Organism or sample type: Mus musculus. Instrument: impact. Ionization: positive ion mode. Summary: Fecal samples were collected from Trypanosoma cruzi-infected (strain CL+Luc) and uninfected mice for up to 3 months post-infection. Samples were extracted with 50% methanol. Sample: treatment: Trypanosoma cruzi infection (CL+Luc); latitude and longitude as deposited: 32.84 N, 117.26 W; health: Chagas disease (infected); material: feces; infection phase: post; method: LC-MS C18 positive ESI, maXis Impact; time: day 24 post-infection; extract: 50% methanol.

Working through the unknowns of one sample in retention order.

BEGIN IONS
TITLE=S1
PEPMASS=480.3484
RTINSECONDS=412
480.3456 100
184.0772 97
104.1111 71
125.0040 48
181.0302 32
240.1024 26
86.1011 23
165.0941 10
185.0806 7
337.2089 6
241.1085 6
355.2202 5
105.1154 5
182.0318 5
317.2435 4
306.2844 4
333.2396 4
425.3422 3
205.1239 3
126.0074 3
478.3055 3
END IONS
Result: Likely formula C24H50NO6P ([M+H]+, ion C24H51NO6P+).

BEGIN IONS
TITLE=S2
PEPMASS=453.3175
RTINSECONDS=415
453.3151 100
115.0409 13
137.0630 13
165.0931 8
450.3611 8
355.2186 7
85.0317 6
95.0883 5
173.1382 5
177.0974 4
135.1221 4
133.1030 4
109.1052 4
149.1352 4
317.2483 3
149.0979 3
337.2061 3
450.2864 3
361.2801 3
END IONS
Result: Ranked ion formulas (unconfirmed): C25H45N2O3S+, score 0.10. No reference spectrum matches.

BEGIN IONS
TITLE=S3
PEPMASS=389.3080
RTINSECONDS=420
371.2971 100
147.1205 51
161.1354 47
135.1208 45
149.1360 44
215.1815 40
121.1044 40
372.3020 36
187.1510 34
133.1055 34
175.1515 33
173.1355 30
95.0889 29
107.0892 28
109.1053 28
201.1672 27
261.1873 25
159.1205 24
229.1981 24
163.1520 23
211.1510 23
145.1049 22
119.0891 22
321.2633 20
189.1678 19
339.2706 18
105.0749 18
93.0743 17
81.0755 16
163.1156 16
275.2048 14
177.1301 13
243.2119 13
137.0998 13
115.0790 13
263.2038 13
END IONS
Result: The ion is C25H41O3+. A better scan would help confirm this. Much of the strong signal is not assigned to this ion.

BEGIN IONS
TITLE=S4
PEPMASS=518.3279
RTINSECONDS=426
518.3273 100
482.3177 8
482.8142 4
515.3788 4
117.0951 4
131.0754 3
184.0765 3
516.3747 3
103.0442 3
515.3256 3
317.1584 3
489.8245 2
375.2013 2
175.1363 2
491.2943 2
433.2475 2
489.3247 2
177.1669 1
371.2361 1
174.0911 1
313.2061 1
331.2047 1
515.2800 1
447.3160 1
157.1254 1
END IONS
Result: Best ion formula, uncertain: C26H49NO7P+. A better scan would help confirm this.

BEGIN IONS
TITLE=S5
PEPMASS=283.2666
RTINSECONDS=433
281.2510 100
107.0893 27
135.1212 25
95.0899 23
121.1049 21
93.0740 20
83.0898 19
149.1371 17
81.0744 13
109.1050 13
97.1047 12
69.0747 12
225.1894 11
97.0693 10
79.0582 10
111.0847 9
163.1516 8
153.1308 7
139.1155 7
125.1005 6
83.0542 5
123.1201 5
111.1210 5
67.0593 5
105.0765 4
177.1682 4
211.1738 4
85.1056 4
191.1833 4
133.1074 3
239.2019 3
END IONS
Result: Best ion formula, uncertain: C18H35O2+. Much of the strong signal is not assigned to this ion.

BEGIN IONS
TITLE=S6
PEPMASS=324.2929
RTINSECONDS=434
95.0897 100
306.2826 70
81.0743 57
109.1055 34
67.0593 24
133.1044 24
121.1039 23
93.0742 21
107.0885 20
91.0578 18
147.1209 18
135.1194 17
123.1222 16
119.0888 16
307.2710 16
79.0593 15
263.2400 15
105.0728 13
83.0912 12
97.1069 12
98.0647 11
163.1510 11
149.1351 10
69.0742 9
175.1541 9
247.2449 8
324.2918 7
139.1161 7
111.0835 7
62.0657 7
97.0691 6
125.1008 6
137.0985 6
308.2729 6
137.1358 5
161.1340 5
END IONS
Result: Best ion formula, uncertain: C20H38NO2+. A better scan would help confirm this. Much of the strong signal is not assigned to this ion.

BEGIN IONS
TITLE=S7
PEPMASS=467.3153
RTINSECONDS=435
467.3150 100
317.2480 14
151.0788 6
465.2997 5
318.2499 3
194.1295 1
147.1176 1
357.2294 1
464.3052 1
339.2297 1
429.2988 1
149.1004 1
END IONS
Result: Best ion formula, uncertain: C28H44NaO4+. A better scan would help confirm this.
Annotated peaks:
- 147.1176 C11H15+
- 339.2297 C21H32NaO2+ (loss of C7H12O2)
- 467.3150 precursor

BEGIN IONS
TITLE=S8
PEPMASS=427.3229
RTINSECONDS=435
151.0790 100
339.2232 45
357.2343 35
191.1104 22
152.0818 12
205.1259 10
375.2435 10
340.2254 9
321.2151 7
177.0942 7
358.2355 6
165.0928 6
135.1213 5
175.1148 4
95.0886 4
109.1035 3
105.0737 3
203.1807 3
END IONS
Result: Likely formula C28H42O3 ([M+H]+, ion C28H43O3+). Much of the strong signal is not assigned to this ion.

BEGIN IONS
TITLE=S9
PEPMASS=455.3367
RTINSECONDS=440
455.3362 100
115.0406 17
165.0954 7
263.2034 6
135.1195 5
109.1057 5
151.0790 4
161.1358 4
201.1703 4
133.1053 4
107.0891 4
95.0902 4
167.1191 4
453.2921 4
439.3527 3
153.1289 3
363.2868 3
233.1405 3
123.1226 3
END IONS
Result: Best ion formula, uncertain: C24H48NaO6+. A better scan would help confirm this.

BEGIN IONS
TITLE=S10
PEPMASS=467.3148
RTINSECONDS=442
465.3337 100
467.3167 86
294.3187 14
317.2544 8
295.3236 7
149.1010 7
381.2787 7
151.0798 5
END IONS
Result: Best ion formula, uncertain: C28H44NaO4+. A better scan would help confirm this.

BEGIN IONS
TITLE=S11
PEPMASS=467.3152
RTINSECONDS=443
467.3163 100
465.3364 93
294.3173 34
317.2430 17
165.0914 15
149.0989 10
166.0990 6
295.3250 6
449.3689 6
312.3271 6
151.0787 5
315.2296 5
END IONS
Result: Best ion formula, uncertain: C28H44NaO4+. A better scan would help confirm this.

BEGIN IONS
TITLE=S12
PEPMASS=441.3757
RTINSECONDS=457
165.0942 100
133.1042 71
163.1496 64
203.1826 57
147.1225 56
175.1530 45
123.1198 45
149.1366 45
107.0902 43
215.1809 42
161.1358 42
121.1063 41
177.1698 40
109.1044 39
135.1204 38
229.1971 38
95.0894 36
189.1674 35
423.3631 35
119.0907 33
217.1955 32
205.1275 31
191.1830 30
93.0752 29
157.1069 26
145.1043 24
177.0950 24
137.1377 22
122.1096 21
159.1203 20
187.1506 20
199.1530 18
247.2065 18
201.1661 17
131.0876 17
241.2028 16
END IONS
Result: The ion is C30H49O2+. A better scan would help confirm this. Much of the strong signal is not assigned to this ion.

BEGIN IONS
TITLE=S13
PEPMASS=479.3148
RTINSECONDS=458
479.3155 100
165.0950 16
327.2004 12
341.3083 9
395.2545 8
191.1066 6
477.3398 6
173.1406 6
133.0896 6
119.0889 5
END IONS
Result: Best ion formula, uncertain: C29H44NaO4+. A better scan would help confirm this.

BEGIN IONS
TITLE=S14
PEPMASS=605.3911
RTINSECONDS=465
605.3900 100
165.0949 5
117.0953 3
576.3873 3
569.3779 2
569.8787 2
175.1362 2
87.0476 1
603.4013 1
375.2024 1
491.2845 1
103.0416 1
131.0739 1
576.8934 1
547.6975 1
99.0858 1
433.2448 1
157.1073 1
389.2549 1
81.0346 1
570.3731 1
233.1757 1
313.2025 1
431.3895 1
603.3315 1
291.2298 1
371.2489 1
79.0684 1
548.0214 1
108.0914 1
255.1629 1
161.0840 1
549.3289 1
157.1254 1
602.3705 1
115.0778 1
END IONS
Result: Neutral losses: C4H8 to 549.3289. Formula: undetermined. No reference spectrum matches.

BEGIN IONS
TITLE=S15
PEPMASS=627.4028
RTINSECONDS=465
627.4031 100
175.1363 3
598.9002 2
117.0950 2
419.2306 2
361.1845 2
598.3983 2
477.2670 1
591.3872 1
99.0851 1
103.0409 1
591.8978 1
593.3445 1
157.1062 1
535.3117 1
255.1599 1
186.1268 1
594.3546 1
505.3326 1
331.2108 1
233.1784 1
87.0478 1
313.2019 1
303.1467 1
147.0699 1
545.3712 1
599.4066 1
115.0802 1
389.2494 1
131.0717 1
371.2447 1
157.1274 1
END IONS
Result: Neutral losses: CO to 599.4066, 2 H2O to 591.3872. Formula: undetermined. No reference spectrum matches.

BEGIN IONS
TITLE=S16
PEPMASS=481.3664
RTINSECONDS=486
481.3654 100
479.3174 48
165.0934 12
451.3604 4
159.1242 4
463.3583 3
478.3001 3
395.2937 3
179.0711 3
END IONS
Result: Best ion formula, uncertain: C30H50NaO3+. Another ion of the same compound would help confirm this.
